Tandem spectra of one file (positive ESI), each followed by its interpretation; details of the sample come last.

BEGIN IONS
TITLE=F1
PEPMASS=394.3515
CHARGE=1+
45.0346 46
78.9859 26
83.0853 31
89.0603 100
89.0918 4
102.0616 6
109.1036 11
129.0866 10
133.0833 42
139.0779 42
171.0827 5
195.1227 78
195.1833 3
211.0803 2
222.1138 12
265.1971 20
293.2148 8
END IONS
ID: By mass alone: 89.0603 C4H9O2+, 83.0853 C6H11+, 45.0346 C2H5O+. Commonly read as 89.0603 (polyethylene glycol unit), though other structures fit. Observed at 50 s.

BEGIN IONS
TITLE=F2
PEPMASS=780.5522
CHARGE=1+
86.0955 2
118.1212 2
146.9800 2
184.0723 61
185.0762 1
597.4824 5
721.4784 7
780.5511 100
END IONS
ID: Precursor loses C3H9N to 721.4784. Ion formula probably C42H80NNaO8P+. Confidence 0.62. Observed at 84 s.

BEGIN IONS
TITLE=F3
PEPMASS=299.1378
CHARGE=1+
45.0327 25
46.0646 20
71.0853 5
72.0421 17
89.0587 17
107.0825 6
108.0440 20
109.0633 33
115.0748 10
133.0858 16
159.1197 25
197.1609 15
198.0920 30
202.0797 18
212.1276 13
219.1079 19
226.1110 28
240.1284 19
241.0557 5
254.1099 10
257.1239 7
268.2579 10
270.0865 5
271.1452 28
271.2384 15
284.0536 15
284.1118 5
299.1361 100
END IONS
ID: Ion formula probably C17H19N2O3+. A better scan would help confirm this. Observed at 93 s.

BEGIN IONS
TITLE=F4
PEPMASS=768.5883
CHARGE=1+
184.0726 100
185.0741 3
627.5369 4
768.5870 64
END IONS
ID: Ion formula probably C44H83NO7P+. Confidence 0.87. Observed at 103 s.

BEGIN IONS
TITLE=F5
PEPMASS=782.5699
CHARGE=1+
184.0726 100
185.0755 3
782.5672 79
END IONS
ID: C44H81NO8P+; most likely C44H80NO8P as [M+H]+. No structure assigned. Confidence 0.81. Observed at 316 s.

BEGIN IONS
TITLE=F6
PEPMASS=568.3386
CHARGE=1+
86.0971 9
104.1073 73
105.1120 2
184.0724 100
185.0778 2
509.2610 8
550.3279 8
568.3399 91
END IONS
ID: C30H51NO7P+; most likely C30H50NO7P as [M+H]+. No structure assigned. Confidence 0.85. Observed at 345 s.

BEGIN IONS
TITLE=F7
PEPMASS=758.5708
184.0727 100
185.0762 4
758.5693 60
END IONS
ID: C42H81NO8P+; most likely C42H80NO8P as [M+H]+. No structure assigned. Likely class: Glycerophospholipids. Confidence 0.89. Observed at 358 s.

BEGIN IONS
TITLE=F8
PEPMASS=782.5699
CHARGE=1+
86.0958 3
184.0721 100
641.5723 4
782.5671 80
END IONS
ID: C44H81NO8P+; most likely C44H80NO8P as [M+H]+. No structure assigned. Confidence 0.90. Observed at 399 s.

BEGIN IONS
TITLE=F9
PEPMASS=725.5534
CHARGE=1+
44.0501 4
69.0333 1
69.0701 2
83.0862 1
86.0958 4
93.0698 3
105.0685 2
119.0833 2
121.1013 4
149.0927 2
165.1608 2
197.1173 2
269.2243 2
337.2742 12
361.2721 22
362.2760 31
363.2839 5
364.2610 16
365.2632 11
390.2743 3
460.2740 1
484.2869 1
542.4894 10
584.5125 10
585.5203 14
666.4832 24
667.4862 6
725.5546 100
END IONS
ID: Precursor loses C3H9N to 666.4832. By mass alone: 121.1013 C9H13+, 93.0698 C7H9+, 86.0958 C5H12N+, 69.0701 C5H9+, 44.0501 C2H6N+. Candidate ion formulas, none certain: C39H79N2NaO6P+ (100% of fragment height). Observed at 403 s.

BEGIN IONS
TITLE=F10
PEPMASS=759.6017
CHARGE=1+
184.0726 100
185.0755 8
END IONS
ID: Candidate ion formulas, none certain: C42H84N2O7P+ (100% of fragment height). Observed at 448 s.

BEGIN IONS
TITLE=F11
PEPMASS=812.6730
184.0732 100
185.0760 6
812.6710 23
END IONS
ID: Probably SM 42:3;O2, C47H91N2O6P, as [M+H]+. What was isolated is the M+1 isotope of that ion. Confidence 0.90. Observed at 573 s.

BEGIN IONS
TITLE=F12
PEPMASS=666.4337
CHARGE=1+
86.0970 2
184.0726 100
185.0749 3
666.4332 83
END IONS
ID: Probably PC 25:1;O2, C33H64NO10P, as [M+H]+. Confidence 0.83. Observed at 596 s.

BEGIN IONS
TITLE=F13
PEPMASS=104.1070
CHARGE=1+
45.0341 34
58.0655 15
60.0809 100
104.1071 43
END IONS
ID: Precursor loses C2H6O to 58.0655, C3H9N to 45.0341. Main product ions: 60.0809 C3H10N+, 58.0655 C3H8N+, 45.0341 C2H5O+. Likely Choline, C[N+](C)(C)CCO or a close isomer (C5H14NO, [M]+). Likely class: Organonitrogen compounds. Confidence 0.87. Observed at 765 s.
Possible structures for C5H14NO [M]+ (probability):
- Choline, C[N+](C)(C)CCO, p=47%
- something else, p=53%

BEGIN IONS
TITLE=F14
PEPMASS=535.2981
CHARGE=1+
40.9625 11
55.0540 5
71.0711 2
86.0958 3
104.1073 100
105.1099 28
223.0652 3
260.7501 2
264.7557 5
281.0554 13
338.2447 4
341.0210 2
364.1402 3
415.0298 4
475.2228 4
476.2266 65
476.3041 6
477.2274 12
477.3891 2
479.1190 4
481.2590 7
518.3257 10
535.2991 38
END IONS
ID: Precursor loses C3H9N to 476.2266. By mass alone: 104.1073 C5H14NO+. Commonly read as 104.1073 (choline), though other structures fit. Observed at 768 s.

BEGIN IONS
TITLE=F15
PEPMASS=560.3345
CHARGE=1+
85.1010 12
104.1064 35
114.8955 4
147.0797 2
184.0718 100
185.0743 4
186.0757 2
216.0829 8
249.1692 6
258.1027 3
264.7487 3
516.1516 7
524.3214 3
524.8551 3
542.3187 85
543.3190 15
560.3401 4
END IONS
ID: Assigned ions: 249.1692 C12H25O5+, 184.0718 C5H15NO4P+, 104.1064 C5H14NO+, 85.1010 C6H13+. Probably LPC 20:4;O, C28H50NO8P, as [M+H]+. Confidence 0.79. Observed at 802 s.

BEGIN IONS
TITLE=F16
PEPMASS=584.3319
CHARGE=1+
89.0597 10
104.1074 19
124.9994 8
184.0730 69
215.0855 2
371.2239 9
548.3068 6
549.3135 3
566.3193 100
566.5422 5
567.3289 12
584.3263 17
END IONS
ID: Precursor loses H2O to 566.3193. Fragment formulas: 566.3193 C30H49NO7P+, 371.2239 C23H31O4+, 184.0730 C5H15NO4P+, 124.9994 C2H6O4P+, 104.1074 C5H14NO+. C30H51NO8P+; most likely C30H50NO8P as [M+H]+. No structure assigned. Likely class: Glycerophospholipids. Confidence 0.92. Observed at 811 s.

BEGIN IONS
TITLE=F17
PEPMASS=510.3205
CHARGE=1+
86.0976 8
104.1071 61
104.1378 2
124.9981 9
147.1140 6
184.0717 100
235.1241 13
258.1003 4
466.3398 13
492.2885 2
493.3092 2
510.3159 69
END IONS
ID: A weak lead: LPC 16:1;O, C24H48NO8P, [M+H]+. Confidence 0.93. Observed at 817 s.

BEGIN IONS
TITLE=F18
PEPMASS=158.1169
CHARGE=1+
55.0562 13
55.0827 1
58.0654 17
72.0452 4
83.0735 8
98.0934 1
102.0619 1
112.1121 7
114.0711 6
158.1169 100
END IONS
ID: Precursor loses CH2O2 to 112.1121. Main product ions: 112.1121 C7H14N+, 58.0654 C3H8N+. C8H16NO2+; most likely C8H15NO2 as [M+H]+. No structure assigned. Confidence 0.88. Observed at 874 s.
Possible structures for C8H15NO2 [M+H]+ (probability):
- 2-(cyclobutylamino)butanoic acid, CCC(NC1CCC1)C(=O)O, p=8%
- methyl (3S)-1-methylpiperidine-3-carboxylate, COC(=O)C1CCCN(C)C1, p=3%
- something else, p=89%

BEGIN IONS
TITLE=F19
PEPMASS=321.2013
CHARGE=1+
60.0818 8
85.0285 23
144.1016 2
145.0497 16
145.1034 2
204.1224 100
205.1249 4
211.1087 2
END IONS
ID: Fragments: 204.1224 C9H18NO4+, 145.0497 C6H9O4+, 85.0285 C4H5O2+. Ion formula probably C14H29N2O6+. Confidence 0.67. Observed at 907 s.

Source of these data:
Organism or sample type: Homo sapiens
MS platform: 6545 Q-TOF LC/MS
Dataset: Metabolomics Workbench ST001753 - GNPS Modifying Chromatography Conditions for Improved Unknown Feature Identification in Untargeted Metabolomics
Tags: GNPS
Accession: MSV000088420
